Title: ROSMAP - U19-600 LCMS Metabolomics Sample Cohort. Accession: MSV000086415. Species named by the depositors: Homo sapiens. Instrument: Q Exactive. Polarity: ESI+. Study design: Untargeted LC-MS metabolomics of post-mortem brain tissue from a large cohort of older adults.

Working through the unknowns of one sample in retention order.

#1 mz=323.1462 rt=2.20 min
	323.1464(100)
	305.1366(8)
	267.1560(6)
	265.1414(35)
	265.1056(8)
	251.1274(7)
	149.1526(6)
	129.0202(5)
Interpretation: Best ion formula, uncertain: C15H24NaO6+. Estimated probability 0.51.
Peak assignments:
m/z 265.1056 C12H18NaO5+ loss of C3H6O
m/z 265.1414 C13H22NaO4+ loss of C2H2O2
m/z 305.1366 C15H22NaO5+ loss of H2O
m/z 323.1464 C15H24NaO6+ (precursor)

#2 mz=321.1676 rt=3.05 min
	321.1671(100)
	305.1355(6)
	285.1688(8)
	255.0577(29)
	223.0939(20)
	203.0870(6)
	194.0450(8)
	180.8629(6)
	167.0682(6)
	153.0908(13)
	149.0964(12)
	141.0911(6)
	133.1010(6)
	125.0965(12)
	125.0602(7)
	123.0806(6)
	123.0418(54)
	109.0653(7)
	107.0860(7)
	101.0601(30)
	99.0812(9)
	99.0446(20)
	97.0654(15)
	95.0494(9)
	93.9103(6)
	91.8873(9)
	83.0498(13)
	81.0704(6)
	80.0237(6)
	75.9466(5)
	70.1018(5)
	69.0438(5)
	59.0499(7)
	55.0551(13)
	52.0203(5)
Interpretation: Fragments with one fitting formula: 149.0964 C10H13O+, 141.0911 C8H13O2+, 125.0965 C8H13O+, 125.0602 C7H9O2+, 123.0806 C8H11O+, 109.0653 C7H9O+, 107.0860 C8H11+, 101.0601 C5H9O2+, 99.0446 C5H7O2+, 97.0654 C6H9O+, 95.0494 C6H7O+, 81.0704 C6H9+.

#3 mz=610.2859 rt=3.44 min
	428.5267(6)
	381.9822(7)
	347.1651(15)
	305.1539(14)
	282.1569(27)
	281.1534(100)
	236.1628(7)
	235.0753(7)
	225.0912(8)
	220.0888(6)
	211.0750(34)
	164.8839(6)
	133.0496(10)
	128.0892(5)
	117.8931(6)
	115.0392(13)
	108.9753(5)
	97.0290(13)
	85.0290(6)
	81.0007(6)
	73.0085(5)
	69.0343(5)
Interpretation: Tentatively Aceroside III, OCC1(O)COC(OCC2OC(OC3CCCCc4ccc(O)c(c4)Oc4ccc(cc4)CC3)C(O)C(O)C2O)C1O or a related isomer (C30H40O12, [M+NH4]+). Estimated probability 0.52.
Peak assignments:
m/z 69.0343 C4H5O+
m/z 85.0290 C4H5O2+
m/z 97.0290 C5H5O2+
m/z 115.0392 C5H7O3+
m/z 133.0496 C5H9O4+
m/z 211.0750 C14H11O2+
m/z 225.0912 C15H13O2+
m/z 235.0753 C16H11O2+
m/z 281.1534 C19H21O2+
m/z 305.1539 C21H21O2+
Possible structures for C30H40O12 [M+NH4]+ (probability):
Aceroside III, OCC1(O)COC(OCC2OC(OC3CCCCc4ccc(O)c(c4)Oc4ccc(cc4)CC3)C(O)C(O)C2O)C1O: 34%
OCC1(O)COC(OCC2OC(OC3CCCCc4ccc(O)c(c4)Oc4cccc(c4)CC3)C(O)C(O)C2O)C1O: 13%
something else: 53%
